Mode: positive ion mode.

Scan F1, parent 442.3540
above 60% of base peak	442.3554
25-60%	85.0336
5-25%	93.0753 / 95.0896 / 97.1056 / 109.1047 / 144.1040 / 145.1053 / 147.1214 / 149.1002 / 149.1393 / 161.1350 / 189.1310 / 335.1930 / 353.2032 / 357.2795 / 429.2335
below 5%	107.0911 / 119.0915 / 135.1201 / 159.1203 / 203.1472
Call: Best ion formula, uncertain: C25H48NO5+. A better scan would help confirm this. Eluted at 5.7 min.

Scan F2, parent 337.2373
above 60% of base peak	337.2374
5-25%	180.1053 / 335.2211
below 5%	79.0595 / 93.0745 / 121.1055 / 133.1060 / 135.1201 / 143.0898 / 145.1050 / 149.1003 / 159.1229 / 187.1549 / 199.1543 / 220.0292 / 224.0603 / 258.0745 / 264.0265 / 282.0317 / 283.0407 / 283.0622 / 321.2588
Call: Best ion formula, uncertain: C20H33O4+. A better scan would help confirm this. Eluted at 5.7 min.

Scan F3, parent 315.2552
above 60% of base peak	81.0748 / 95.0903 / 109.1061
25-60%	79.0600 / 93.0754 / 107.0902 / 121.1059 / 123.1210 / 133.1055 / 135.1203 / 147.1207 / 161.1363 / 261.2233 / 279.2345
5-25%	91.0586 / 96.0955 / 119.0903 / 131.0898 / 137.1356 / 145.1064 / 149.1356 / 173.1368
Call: Ion C18H35O4+, likely [M+H]+ of C18H34O4; structure open. Some main peaks are unassigned, so the spectrum may be mixed. Eluted at 5.8 min.

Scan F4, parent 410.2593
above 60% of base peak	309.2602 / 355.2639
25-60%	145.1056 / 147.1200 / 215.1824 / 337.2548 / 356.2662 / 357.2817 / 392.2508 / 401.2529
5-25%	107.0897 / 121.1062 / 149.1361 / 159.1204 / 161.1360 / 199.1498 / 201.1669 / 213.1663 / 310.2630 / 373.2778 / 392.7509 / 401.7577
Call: Losses from the precursor: H2O to 392.2508. No formula scored well. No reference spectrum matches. Eluted at 5.8 min.

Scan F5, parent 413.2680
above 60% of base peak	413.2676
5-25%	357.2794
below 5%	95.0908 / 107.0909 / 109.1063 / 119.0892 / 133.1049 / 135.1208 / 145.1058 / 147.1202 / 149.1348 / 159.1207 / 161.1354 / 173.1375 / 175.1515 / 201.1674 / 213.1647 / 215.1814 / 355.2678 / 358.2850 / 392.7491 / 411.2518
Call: Composition C24H38NaO4+; not identified further. Eluted at 5.8 min.

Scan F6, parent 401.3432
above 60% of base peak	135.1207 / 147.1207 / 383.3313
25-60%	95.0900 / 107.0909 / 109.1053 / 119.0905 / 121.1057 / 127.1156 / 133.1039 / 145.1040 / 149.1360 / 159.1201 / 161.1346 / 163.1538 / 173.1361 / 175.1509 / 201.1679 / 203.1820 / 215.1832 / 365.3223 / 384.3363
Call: Composition C27H45O2+; not identified further. Some main peaks are unassigned, so the spectrum may be mixed. Eluted at 5.9 min.

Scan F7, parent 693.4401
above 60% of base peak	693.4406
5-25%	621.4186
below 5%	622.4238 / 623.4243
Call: Composition C33H66NaO13+; not identified further. This ion alone may not settle the call. Eluted at 6.0 min.

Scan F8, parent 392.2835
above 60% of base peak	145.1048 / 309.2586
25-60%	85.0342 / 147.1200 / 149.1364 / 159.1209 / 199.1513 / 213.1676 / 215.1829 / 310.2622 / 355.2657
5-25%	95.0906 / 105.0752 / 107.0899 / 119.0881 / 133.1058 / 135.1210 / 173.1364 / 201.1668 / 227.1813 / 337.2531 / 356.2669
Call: Best ion formula, uncertain: C23H38NO4+. Some main peaks are unassigned, so the spectrum may be mixed. Eluted at 6.1 min.

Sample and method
Sample origin: Mus musculus
Instrument: impact
Extract: 50% methanol
Treatment: Trypanosoma cruzi infection (CL+Luc)
Latitude and longitude as deposited: 32.84 N, 117.26 W
Infection phase: post
Time: day 90 post-infection
Health: Chagas disease (infected)
Method: LC-MS C18 positive ESI, maXis Impact
Material: feces
